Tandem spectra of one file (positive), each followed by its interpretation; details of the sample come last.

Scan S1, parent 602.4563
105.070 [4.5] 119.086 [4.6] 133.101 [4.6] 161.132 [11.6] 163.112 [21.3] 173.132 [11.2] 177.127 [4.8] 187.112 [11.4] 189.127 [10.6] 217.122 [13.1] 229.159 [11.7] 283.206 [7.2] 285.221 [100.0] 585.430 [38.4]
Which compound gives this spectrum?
Ion formula probably C40H60NO3+. Likely class: Prenol lipids. Estimated probability 0.86. It comes off at 7.9 min.
Peak assignments: m/z 105.070 C8H9+ | m/z 119.086 C9H11+ | m/z 133.101 C10H13+ | m/z 161.132 C12H17+ | m/z 163.112 C11H15O+ | m/z 173.132 C13H17+ | m/z 177.127 C12H17O+ | m/z 187.112 C13H15O+ | m/z 189.127 C13H17O+ | m/z 217.122 C14H17O2+ | m/z 229.159 C16H21O+ | m/z 283.206 C20H27O+ | m/z 285.221 C20H29O+ | m/z 585.430 C40H57O3+ (NH3 lost)

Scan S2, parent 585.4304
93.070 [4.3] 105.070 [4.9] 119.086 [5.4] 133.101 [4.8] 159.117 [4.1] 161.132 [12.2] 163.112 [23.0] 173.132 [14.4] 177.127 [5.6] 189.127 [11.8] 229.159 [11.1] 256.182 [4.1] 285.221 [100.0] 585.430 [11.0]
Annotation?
Ion formula probably C40H57O3+. This ion alone may not settle the call. Estimated probability 0.83. It comes off at 7.9 min.
Peak assignments: m/z 93.070 C7H9+ | m/z 105.070 C8H9+ | m/z 119.086 C9H11+ | m/z 133.101 C10H13+ | m/z 159.117 C12H15+ | m/z 161.132 C12H17+ | m/z 163.112 C11H15O+ | m/z 173.132 C13H17+ | m/z 177.127 C12H17O+ | m/z 189.127 C13H17O+ | m/z 229.159 C16H21O+ | m/z 285.221 C20H29O+ | m/z 585.430 precursor

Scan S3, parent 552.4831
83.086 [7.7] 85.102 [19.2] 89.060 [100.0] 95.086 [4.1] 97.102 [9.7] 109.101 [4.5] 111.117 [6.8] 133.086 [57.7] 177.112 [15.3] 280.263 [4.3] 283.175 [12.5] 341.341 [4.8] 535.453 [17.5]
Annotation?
Tentatively CCCCCCCCCCCCCCCCCCOCCOCCOCCOCCOCCOCCO or a related isomer (C30H62O7, [M+NH4]+). Likely class: Organooxygen compounds. Estimated probability 0.63. It comes off at 8.0 min.
Peak assignments: m/z 83.086 C6H11+ | m/z 85.102 C6H13+ | m/z 95.086 C7H11+ | m/z 97.102 C7H13+ | m/z 109.101 C8H13+ | m/z 111.117 C8H15+ | m/z 280.263 C18H34NO+ | m/z 283.175 C12H27O7+
Candidates for C30H62O7 [M+NH4]+, with the chance of each: CCCCCCCCCCCCCCCCCCOCCOCCOCCOCCOCCOCCO: 0.63 | not listed: 0.37

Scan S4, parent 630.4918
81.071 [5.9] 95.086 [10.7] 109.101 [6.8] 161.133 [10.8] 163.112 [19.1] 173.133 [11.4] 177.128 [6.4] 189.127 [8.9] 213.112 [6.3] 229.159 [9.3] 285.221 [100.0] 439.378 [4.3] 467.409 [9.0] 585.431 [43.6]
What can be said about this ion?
Small ions: 173.133 C13H17+, 161.133 C12H17+, 109.101 C8H13+, 95.086 C7H11+, 81.071 C6H9+. It comes off at 8.0 min.

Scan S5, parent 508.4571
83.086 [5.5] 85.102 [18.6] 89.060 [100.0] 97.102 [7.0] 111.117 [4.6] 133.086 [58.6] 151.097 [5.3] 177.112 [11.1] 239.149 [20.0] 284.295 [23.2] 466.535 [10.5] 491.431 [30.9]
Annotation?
Tentatively 2-[2-[2-[2-(2-octadecoxyethoxy)ethoxy]ethoxy]ethoxy]ethanol, CCCCCCCCCCCCCCCCCCOCCOCCOCCOCCOCCO or a related isomer (C28H58O6, [M+NH4]+). Likely class: Organooxygen compounds. Estimated probability 0.59. It comes off at 8.0 min.
Peak assignments: m/z 83.086 C6H11+ | m/z 85.102 C6H13+ | m/z 97.102 C7H13+ | m/z 111.117 C8H15+ | m/z 151.097 C6H15O4+ | m/z 239.149 C10H23O6+ | m/z 491.431 C28H59O6+ (NH3 lost)
Candidates for C28H58O6 [M+NH4]+, with the chance of each: 2-[2-[2-[2-(2-octadecoxyethoxy)ethoxy]ethoxy]ethoxy]ethanol, CCCCCCCCCCCCCCCCCCOCCOCCOCCOCCOCCO: 0.59 | not listed: 0.41

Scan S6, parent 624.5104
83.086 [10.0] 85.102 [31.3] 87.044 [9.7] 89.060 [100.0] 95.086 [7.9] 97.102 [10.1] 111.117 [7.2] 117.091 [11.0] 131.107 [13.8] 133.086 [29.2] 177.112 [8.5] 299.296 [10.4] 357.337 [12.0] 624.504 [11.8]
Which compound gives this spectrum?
Small ions: 111.117 C8H15+, 97.102 C7H13+, 95.086 C7H11+, 89.060 C4H9O2+, 87.044 C4H7O2+, 85.102 C6H13+, 83.086 C6H11+. Possible markers: 89.060 (polyethylene glycol unit). It comes off at 8.0 min.

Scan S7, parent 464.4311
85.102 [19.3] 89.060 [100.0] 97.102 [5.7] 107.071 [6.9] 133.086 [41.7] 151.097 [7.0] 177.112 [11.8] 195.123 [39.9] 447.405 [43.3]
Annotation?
Tentatively 2-[2-[2-(2-octadecoxyethoxy)ethoxy]ethoxy]ethanol, CCCCCCCCCCCCCCCCCCOCCOCCOCCOCCO or a related isomer (C26H54O5, [M+NH4]+). Likely class: Organooxygen compounds. Estimated probability 0.69. It comes off at 8.0 min.
Peak assignments: m/z 85.102 C6H13+ | m/z 97.102 C7H13+ | m/z 107.071 C4H11O3+ | m/z 151.097 C6H15O4+ | m/z 195.123 C8H19O5+ | m/z 447.405 C26H55O5+ (NH3 lost)
Candidates for C26H54O5 [M+NH4]+, with the chance of each: 2-[2-[2-(2-octadecoxyethoxy)ethoxy]ethoxy]ethanol, CCCCCCCCCCCCCCCCCCOCCOCCOCCOCCO: 0.69 | not listed: 0.31

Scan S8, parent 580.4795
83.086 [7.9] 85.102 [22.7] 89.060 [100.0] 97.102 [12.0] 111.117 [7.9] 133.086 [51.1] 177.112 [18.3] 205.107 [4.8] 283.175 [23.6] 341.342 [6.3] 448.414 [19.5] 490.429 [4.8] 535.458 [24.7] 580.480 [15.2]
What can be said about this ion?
Likely formula C31H62O8 ([M+NH4]+, ion C31H66NO8+). Estimated probability 0.85. It comes off at 8.0 min.
Peak assignments: m/z 83.086 C6H11+ | m/z 85.102 C6H13+ | m/z 97.102 C7H13+ | m/z 111.117 C8H15+ | m/z 205.107 C9H17O5+ | m/z 283.175 C12H27O7+ | m/z 341.342 C22H45O2+ | m/z 448.414 C29H54NO2+ (C2H12O6 lost) | m/z 490.429 C31H56NO3+ (H10O5 lost) | m/z 535.458 C30H63O7+ (CH3NO lost) | m/z 580.480 precursor

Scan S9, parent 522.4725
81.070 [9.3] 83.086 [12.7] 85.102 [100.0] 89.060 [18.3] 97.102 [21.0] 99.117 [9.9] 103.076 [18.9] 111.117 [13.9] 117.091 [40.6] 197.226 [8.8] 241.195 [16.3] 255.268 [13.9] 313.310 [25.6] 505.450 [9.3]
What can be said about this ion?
Small ions: 111.117 C8H15+, 103.076 C5H11O2+, 99.117 C7H15+, 97.102 C7H13+, 89.060 C4H9O2+, 85.102 C6H13+, 83.086 C6H11+, 81.070 C6H9+. Possible markers: 89.060 (polyethylene glycol unit). It comes off at 8.0 min.

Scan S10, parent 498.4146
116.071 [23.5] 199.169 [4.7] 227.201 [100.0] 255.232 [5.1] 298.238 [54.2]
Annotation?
Formula candidates: C29H56NO5+ (91% of fragment height). Under C29H56NO5+: fragment formulas: 298.238 C17H32NO3+, 255.232 C16H31O2+, 227.201 C14H27O2+, 199.169 C12H23O2+, 116.071 C5H10NO2+. It comes off at 8.0 min.

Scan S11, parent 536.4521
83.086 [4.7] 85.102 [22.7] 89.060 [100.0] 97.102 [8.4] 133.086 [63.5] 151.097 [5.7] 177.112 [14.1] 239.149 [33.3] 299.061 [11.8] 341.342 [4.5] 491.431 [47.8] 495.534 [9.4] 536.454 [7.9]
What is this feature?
Likely formula C29H58O7 ([M+NH4]+, ion C29H62NO7+). Estimated probability 0.87. It comes off at 8.0 min.
Peak assignments: m/z 83.086 C6H11+ | m/z 85.102 C6H13+ | m/z 97.102 C7H13+ | m/z 151.097 C6H15O4+ | m/z 239.149 C10H23O6+ | m/z 341.342 C22H45O2+ (C7H17NO5 lost) | m/z 491.431 C28H59O6+ (CH3NO lost) | m/z 536.454 precursor

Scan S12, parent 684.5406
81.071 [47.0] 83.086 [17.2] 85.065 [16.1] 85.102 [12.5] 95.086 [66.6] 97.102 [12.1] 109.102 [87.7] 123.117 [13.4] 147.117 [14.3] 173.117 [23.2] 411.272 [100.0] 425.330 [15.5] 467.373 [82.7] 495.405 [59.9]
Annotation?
Ion formula probably C39H74NO8+. Estimated probability 0.71. It comes off at 8.0 min.
Peak assignments: m/z 81.071 C6H9+ | m/z 83.086 C6H11+ | m/z 85.065 C5H9O+ | m/z 85.102 C6H13+ | m/z 95.086 C7H11+ | m/z 97.102 C7H13+ | m/z 109.102 C8H13+ | m/z 123.117 C9H15+ | m/z 147.117 C11H15+ | m/z 173.117 C9H17O3+ | m/z 467.373 C28H51O5+ | m/z 495.405 C30H55O5+ (C9H19NO3 lost)

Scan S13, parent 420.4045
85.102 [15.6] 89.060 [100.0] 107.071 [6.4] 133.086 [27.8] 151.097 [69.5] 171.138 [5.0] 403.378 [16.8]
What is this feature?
Tentatively 2-[2-(2-octadecoxyethoxy)ethoxy]ethanol, CCCCCCCCCCCCCCCCCCOCCOCCOCCO or a related isomer (C24H50O4, [M+NH4]+). Likely class: Organooxygen compounds. Estimated probability 0.65. It comes off at 8.0 min.
Peak assignments: m/z 85.102 C6H13+ | m/z 107.071 C4H11O3+ | m/z 151.097 C6H15O4+ | m/z 171.138 C10H19O2+ | m/z 403.378 C24H51O4+ (NH3 lost)
Candidates for C24H50O4 [M+NH4]+, with the chance of each: 2-[2-(2-octadecoxyethoxy)ethoxy]ethanol, CCCCCCCCCCCCCCCCCCOCCOCCOCCO: 0.65 | CC(C)CCCCCCCCCCCCCCCOCCOCCOCCO (in silico): 0.03 | not listed: 0.32

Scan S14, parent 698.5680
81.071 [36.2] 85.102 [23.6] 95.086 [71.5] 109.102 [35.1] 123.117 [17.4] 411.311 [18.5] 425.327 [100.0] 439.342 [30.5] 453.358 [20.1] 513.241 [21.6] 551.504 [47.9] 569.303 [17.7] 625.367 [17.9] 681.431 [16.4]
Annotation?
Small ions: 123.117 C9H15+, 109.102 C8H13+, 95.086 C7H11+, 85.102 C6H13+, 81.071 C6H9+. Formula candidates: C44H76NO5+ (79% of fragment height). It comes off at 8.0 min.

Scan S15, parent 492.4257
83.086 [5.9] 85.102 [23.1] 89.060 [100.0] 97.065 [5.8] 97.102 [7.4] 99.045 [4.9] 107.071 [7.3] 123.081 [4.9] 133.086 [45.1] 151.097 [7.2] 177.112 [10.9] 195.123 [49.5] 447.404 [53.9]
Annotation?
Ion formula probably C27H58NO6+. Estimated probability 0.81. It comes off at 8.1 min.
Peak assignments: m/z 83.086 C6H11+ | m/z 85.102 C6H13+ | m/z 97.065 C6H9O+ | m/z 97.102 C7H13+ | m/z 99.045 C5H7O2+ | m/z 107.071 C4H11O3+ | m/z 123.081 C8H11O+ | m/z 151.097 C6H15O4+ | m/z 195.123 C8H19O5+ | m/z 447.404 C26H55O5+ (CH3NO lost)

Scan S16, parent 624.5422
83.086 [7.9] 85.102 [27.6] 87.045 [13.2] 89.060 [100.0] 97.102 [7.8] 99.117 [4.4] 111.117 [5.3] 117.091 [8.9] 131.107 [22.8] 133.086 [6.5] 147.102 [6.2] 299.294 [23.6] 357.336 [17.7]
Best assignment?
Likely formula C34H70O8 ([M+NH4]+, ion C34H74NO8+). Estimated probability 0.82. It comes off at 8.1 min.
Peak assignments: m/z 83.086 C6H11+ | m/z 85.102 C6H13+ | m/z 87.045 C4H7O2+ | m/z 97.102 C7H13+ | m/z 99.117 C7H15+ | m/z 111.117 C8H15+ | m/z 117.091 C6H13O2+ | m/z 131.107 C7H15O2+ | m/z 147.102 C7H15O3+ | m/z 299.294 C19H39O2+

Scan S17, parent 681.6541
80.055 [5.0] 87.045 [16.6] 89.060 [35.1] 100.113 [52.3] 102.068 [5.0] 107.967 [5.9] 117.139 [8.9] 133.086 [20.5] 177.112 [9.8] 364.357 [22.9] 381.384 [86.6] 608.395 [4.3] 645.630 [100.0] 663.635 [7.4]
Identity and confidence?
Tentatively CCCCCCC(O)CCCCCCCCCCC(=O)NCCCCCCNC(=O)CCCCCCCCCCC(O)CCCCCC or a related isomer (C42H84N2O4, [M+H]+). Estimated probability 0.55. It comes off at 8.1 min.
Peak assignments: m/z 87.045 C4H7O2+ | m/z 100.113 C6H14N+ | m/z 117.139 C6H17N2+ | m/z 364.357 C24H46NO+ | m/z 381.384 C24H49N2O+ | m/z 645.630 C42H81N2O2+ (2 H2O lost)
Candidates for C42H84N2O4 [M+H]+, with the chance of each: CCCCCCC(O)CCCCCCCCCCC(=O)NCCCCCCNC(=O)CCCCCCCCCCC(O)CCCCCC: 0.55 | not listed: 0.45

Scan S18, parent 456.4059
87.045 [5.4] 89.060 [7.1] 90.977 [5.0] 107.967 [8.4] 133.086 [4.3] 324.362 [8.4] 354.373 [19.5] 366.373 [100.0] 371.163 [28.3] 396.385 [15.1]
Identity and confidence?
Ion formula probably C27H54NO4+. Estimated probability 0.79. It comes off at 8.1 min.
Peak assignments: m/z 87.045 C4H7O2+ | m/z 324.362 C22H46N+ (C5H8O4 lost) | m/z 354.373 C23H48NO+ (C4H6O3 lost) | m/z 366.373 C24H48NO+ (C3H6O3 lost) | m/z 396.385 C25H50NO2+ (C2H4O2 lost)

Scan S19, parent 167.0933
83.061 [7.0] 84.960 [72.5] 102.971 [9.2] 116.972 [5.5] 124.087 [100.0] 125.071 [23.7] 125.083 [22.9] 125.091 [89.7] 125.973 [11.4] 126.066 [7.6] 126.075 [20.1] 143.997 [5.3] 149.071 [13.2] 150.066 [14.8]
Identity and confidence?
Mass differences fit C2H2O to 125.083, HNCO to 124.087. Small ions: 126.066 C5H8N3O+, 124.087 C6H10N3+, 83.061 C4H7N2+. It comes off at 8.1 min.

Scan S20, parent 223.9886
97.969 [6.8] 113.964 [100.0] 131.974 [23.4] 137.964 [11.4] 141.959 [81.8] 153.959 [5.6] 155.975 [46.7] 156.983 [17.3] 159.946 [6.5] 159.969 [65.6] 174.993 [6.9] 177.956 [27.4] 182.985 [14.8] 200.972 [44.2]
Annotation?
Likely inorganic or metal-containing ion. Estimated probability 0.80. It comes off at 8.1 min.

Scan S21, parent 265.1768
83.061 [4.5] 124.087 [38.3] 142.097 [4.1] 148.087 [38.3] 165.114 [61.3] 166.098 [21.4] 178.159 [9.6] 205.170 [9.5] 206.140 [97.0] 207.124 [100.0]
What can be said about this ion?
Small ions: 166.098 C8H12N3O+, 148.087 C8H10N3+, 124.087 C6H10N3+. Formula candidates: C12H21N6O+ (88% of fragment height). It comes off at 8.1 min.

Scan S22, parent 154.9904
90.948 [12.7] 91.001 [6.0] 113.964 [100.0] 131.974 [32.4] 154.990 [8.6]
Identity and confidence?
Likely inorganic or metal-containing ion. Estimated probability 0.80. It comes off at 8.1 min.

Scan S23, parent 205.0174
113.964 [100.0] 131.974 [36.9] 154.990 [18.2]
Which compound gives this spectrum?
Likely inorganic or metal-containing ion. Estimated probability 0.80. It comes off at 8.1 min.

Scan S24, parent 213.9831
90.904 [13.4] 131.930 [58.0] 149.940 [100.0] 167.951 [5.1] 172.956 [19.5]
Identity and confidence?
Likely inorganic or metal-containing ion. Estimated probability 0.80. It comes off at 8.1 min.

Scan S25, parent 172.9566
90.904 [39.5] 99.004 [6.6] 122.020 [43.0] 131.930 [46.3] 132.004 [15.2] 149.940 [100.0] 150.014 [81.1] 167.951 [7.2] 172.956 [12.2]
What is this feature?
Likely inorganic or metal-containing ion. This scan alone may not settle the call. Estimated probability 0.78. It comes off at 8.1 min.

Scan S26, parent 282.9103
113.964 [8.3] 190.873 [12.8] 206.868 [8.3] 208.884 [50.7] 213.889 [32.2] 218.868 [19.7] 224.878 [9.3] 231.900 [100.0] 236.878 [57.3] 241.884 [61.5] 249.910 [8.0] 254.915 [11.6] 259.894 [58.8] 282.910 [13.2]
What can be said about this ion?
Likely inorganic or metal-containing ion. Estimated probability 0.80. It comes off at 8.1 min.

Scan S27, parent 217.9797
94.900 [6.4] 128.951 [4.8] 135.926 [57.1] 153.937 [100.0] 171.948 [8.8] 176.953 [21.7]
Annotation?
Likely inorganic or metal-containing ion. Estimated probability 0.80. It comes off at 8.1 min.

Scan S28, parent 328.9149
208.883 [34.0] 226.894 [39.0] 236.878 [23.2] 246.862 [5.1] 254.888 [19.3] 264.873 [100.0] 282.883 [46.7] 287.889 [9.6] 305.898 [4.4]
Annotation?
Likely inorganic or metal-containing ion. Estimated probability 0.80. It comes off at 8.1 min.

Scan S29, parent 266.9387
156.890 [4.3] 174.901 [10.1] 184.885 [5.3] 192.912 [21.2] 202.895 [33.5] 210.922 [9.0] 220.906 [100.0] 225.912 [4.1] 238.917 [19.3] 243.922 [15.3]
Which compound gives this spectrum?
Likely inorganic or metal-containing ion. Estimated probability 0.80. It comes off at 8.1 min.

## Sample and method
MS platform: Q Exactive
Run type: blank
Study: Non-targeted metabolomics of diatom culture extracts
